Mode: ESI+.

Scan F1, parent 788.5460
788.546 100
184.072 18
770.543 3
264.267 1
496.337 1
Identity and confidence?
A weak lead: PC 34:3;O2, C42H78NO10P, [M+H]+. A better scan would help confirm this. Estimated probability 0.55. Observed at 4.4 min.
Assigned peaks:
- 184.072 C5H15NO4P+
- 264.267 C18H34N+
- 496.337 C24H51NO7P+
- 788.546 precursor

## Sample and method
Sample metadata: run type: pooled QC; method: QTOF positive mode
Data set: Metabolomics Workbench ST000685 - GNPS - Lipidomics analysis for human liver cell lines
